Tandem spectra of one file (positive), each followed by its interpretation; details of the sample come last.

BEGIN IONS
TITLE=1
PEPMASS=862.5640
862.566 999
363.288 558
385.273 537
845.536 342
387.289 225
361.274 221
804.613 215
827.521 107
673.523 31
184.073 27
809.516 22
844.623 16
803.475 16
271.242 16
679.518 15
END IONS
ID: Precursor loses NH3 to 845.536. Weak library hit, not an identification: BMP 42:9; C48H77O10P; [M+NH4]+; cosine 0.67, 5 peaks. It comes off at 311 s.

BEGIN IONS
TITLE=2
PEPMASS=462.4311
462.432 999 C30H56NO2+ precursor
427.395 317 C30H51O+ (loss of H2O + NH3)
149.132 113 C11H17+
445.108 103
341.010 101
135.116 88 C10H15+
445.129 85
445.406 75 C30H53O2+ (loss of NH3)
137.131 73 C10H17+
429.083 63
379.185 56
123.116 56 C9H15+
81.071 53 C6H9+
161.135 51
277.127 48
261.258 47 C19H33+
409.388 46
109.101 45 C8H13+
END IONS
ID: Tentative composition C30H56NO2+. Confidence 0.79. It comes off at 312 s.
Chance of each structure for C30H52O2 [M+NH4]+: Cycloartane-3I(2),25-diol, CC(CCCC(C)(C)O)C1CCC2(C)C3CCC4C(C)(C)C(O)CCC45CC35CCC12C: 7%; CCCCC(C)(O)CCC(C)C1CCC2C3CC=C4CC(C)(O)CCC4(C)C3CCC12C: 4%; none of these: 89%

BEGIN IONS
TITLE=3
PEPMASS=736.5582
678.506 999 C42H65N5NaO+ (loss of C2H6N2)
736.553 465 C44H71N7NaO+ precursor
184.072 200 C10H11NNaO+
END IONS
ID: Tentative composition C44H71N7NaO+. Confidence 0.80. It comes off at 313 s.

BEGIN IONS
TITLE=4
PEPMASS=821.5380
821.536 999 C46H78O10P+ precursor
339.288 443 C21H39O3+
385.274 220 C25H37O3+
723.541 85
803.520 58 C46H76O9P+ (loss of H2O)
184.072 37
785.518 30
804.524 29
219.174 24 C15H23O+
786.510 23
803.563 22
762.475 22
337.276 17
704.524 16
638.499 16
387.290 14
763.576 14
649.515 13
END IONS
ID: Tentative composition C46H78O10P+. It comes off at 316 s.

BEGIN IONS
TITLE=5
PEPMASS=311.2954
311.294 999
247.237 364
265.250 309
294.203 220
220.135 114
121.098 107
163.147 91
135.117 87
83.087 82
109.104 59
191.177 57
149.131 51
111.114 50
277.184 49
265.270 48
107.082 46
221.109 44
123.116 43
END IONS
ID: The ion is C20H39O2+. It comes off at 319 s.

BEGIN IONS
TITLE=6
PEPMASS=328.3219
311.295 999 C20H39O2+ (loss of NH3)
328.320 333 C20H42NO2+ precursor
265.251 307 C18H33O+ (loss of C2H9NO)
247.239 238
135.117 64 C10H15+
149.131 49
97.101 47 C7H13+
177.163 45 C13H21+
121.100 41 C9H13+
95.083 31
69.070 26
163.146 24
139.109 23
293.205 23
57.072 20
81.068 20
END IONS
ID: Probably FA 18:1 ethyl ester, C20H38O2, as [M+NH4]+. Confidence 0.72. It comes off at 320 s.

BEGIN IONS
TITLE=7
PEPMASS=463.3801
463.380 999 C29H51O4+ precursor
445.369 604 C29H49O3+ (loss of H2O)
177.093 168
417.368 131
427.356 119 C29H47O2+ (loss of 2 H2O)
399.361 110 C28H47O+ (loss of CH2O2 + H2O)
403.364 92
342.018 59
338.342 54
446.114 50
403.342 43
430.093 37
139.074 36
385.339 27
165.050 25
445.409 24
446.136 23
367.338 21
END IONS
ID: Tentative composition C29H51O4+. This scan alone may not settle the call. Confidence 0.73. It comes off at 320 s.
Chance of each structure for C29H50O4 [M+H]+: Alpha-Tocospiro A, CC(=O)C1(O)C(C)=C(C)C(=O)C12CCC(C)(CCCC(C)CCCC(C)CCCC(C)C)O2: 13%; CC(=O)C12OC(C)(CCCC(C)CCCC(C)CCCC(C)C)CCC1(O)C(=O)C(C)=C2C: 10%; CC1=C(C)C(=O)C2(CCC(C)(O)CCCC(C)CCCC(C)CCCC(C)C)OC2(C)C1=O: 6%; none of these: 71%

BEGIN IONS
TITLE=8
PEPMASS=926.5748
649.520 999
926.579 258 C49H85NO13P+ precursor
909.551 170 C49H82O13P+ (loss of NH3)
END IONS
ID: C49H85NO13P+; most likely C49H81O13P as [M+NH4]+. No structure assigned. Confidence 0.85. It comes off at 324 s.

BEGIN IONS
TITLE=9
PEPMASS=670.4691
653.443 999 C40H61O7+ (loss of NH3)
670.467 536 C40H64NO7+ precursor
119.086 181 C9H11+
519.372 49
385.293 29
END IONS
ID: C40H64NO7+; most likely C40H60O7 as [M+NH4]+. No structure assigned. Confidence 0.79. It comes off at 325 s.
Chance of each structure for C40H60O7 [M+NH4]+: CCCCCCCCCCCCCCCCCC(=O)OCC(O)C1OC(c2ccc(C)cc2)OC2COC(c3ccc(C)cc3)OC21: 30%; CCCCCCCCCCCCCCCCCC(=O)OCC(O)C1OC(c2ccc(C)c(C)c2)OC2COC(c3ccccc3)OC21 (in silico): 3%; CCCCCCCCCCCCCCCC(=O)OCC(O)C1OC(c2ccc(CC)cc2)OC2COC(c3ccc(CC)cc3)OC21 (in silico): 3%; none of these: 64%

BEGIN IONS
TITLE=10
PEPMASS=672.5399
654.531 999 C38H72NO7+ (loss of H2O)
672.543 519 C38H74NO8+ precursor
492.477 454 C32H62NO2+
236.237 230 C16H30N+
264.268 166 C18H34N+
474.470 109
510.492 76
254.246 27
462.468 24
END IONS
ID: Probably HexCer 32:1;O2, C38H73NO8, as [M+H]+. Confidence 0.78. It comes off at 327 s.

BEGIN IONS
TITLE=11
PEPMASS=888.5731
385.273 999
389.305 968 C25H41O3+
888.575 881 C50H83NO10P+ precursor
871.548 437 C50H80O10P+ (loss of NH3)
387.289 383 C25H39O3+
830.572 178
853.541 174 C50H78O9P+ (loss of H2O + NH3)
628.537 116
699.546 63 C44H76O4P+
835.514 47
626.527 46
828.497 43
627.522 33
627.545 23
589.514 20
END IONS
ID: Tentative composition C50H83NO10P+. It comes off at 329 s.

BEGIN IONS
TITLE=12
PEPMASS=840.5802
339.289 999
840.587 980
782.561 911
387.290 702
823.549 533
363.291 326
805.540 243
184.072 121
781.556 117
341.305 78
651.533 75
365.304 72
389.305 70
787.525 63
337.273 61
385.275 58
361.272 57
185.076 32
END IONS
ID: Precursor loses NH3 to 823.549, H2O + NH3 to 805.540. It comes off at 339 s.

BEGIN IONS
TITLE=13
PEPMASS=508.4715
490.460 999 C32H60NO2+ (loss of H2O)
262.252 559 C18H32N+
508.473 233 C32H62NO3+ precursor
472.443 94
236.239 73
280.261 37
460.423 36
250.262 33
250.251 30
264.272 22
END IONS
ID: Tentatively the lipid Cer 32:2;O2 (C32H61NO3, [M+H]+). Confidence 0.67. It comes off at 340 s.

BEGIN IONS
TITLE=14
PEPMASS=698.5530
680.544 999 C40H74NO7+ (loss of H2O)
698.557 558 C40H76NO8+ precursor
518.495 378 C34H64NO2+
262.253 264 C18H32N+
500.484 118 C34H62NO+
536.507 73
280.270 23
557.455 22
264.266 21
END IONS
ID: Tentatively the lipid HexCer 34:2;O2 (C40H75NO8, [M+H]+). Confidence 0.52. It comes off at 340 s.

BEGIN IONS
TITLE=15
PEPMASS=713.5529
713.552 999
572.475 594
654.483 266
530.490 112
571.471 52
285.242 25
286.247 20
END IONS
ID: The ion is C38H79N2NaO6P+. It comes off at 343 s.

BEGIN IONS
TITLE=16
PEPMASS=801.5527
219.174 999 C15H23O+
801.553 968 C48H73N4O6+ precursor
784.527 195 C48H70N3O6+ (loss of NH3)
728.465 31
203.142 24
END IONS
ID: [M+NH4]+ of C48H69N3O6; best candidate, uncertain: Irganox 3114, CC(C)(C)c1cc(Cn2c(=O)n(Cc3cc(C(C)(C)C)c(O)c(C(C)(C)C)c3)c(=O)n(Cc3cc(C(C)(C)C)c(O)c(C(C)(C)C)c3)c2=O)cc(C(C)(C)C)c1O. Confidence 0.65. It comes off at 344 s.
Chance of each structure for C48H69N3O6 [M+NH4]+: Irganox 3114, CC(C)(C)c1cc(Cn2c(=O)n(Cc3cc(C(C)(C)C)c(O)c(C(C)(C)C)c3)c(=O)n(Cc3cc(C(C)(C)C)c(O)c(C(C)(C)C)c3)c2=O)cc(C(C)(C)C)c1O: 65%; none of these: 35%

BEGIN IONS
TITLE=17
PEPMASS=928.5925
651.531 999
928.594 227 C49H87NO13P+ precursor
911.564 159 C49H84O13P+ (loss of NH3)
END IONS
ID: Tentatively the lipid PI 40:6 (C49H83O13P, [M+NH4]+). Confidence 0.58. It comes off at 355 s.

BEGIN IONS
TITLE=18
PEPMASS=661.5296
520.508 999 C34H66NO2+
661.530 730 C36H74N2O6P+ precursor
502.498 381 C34H64NO+
643.513 135 C36H72N2O5P+ (loss of H2O)
264.267 106 C18H34N+
280.261 65
600.477 33
643.543 32
END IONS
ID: Probably PE-Cer 34:1;O2, C36H73N2O6P, as [M+H]+. Confidence 0.73. It comes off at 355 s.

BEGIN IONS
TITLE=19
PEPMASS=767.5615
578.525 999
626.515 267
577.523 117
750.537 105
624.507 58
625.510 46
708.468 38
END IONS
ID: Tentative composition C40H81NO10P+. What was isolated is the M+1 isotope of that ion. Confidence 0.83. It comes off at 361 s.

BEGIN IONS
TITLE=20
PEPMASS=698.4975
681.474 999 C42H65O7+ (loss of NH3)
698.499 440 C42H68NO7+ precursor
119.085 159 C9H11+
547.395 34
END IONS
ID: Tentative composition C42H68NO7+. Confidence 0.58. It comes off at 368 s.
Chance of each structure for C42H64O7 [M+NH4]+: CCCCCCCCCCCCCCCCCC(=O)OCC(O)C1OC(c2ccc(C)c(C)c2)OC2COC(c3ccc(C)c(C)c3)OC21: 14%; none of these: 86%

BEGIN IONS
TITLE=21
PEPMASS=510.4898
492.479 999 C32H62NO2+ (loss of H2O)
236.238 539 C16H30N+
264.267 235 C18H34N+
510.490 202 C32H64NO3+ precursor
474.468 95 C32H60NO+ (loss of 2 H2O)
254.248 58 C16H32NO+
224.237 49 C15H30N+
462.466 31
282.280 27
END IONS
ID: Tentatively the lipid Cer 32:1;O2 (C32H63NO3, [M+H]+). Confidence 0.65. It comes off at 373 s.

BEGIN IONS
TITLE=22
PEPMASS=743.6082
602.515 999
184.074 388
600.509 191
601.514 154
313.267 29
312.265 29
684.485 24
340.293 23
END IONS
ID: Ranked ion formulas (unconfirmed): C42H84N2O6P+, score 0.12. It comes off at 373 s.

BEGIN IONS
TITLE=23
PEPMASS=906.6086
629.550 999 C41H73O4+
889.583 146 C47H86O13P+ (loss of NH3)
906.609 114 C47H89NO13P+ precursor
341.305 77 C21H41O3+
END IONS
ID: Tentatively the lipid PI 38:3 (C47H85O13P, [M+NH4]+). Confidence 0.50. It comes off at 385 s.

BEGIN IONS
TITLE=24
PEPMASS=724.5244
724.535 999
361.274 325 C23H37O3+
364.267 111
583.515 99 C34H73NaO3P+
484.295 73
361.299 45
583.489 31
364.253 27
266.285 24 C18H36N+
203.176 22
362.251 22
171.124 15
330.291 12
279.265 11
119.092 9
279.284 8
END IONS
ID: Tentative composition C39H76NNaO7P+. Confidence 0.51. It comes off at 403 s.

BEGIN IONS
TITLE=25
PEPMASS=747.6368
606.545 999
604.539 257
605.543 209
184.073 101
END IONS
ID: Ranked ion formulas (unconfirmed): C42H88N2O6P+, score 0.31. It comes off at 414 s.

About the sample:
Source: Homo sapiens
Study design: Lipidomics of HuH-7_Lok liver cell lines with stable overexpression or shRNA knockdown of NAFLD-associated genes such as PNPLA3, GCKR, PPP1R3B and TM6SF2. All cells were loaded with oleate-BSA before collection. The design compares modified lines with vector or non-targeting controls.
Run details: medium: delipidated serum DMEM; material: HuH-7_Lok liver cell line cells; genotype: GCKR knockdown (shRNA); strain: HuH-7_Lok; treatment: BSA-oleate; dose: 200 µM oleate for 24 h
Project: Metabolomics Workbench ST000679 - GNPS - Functional genomics study on Non Alcoholic fatty liver disease (NAFLD) - part II
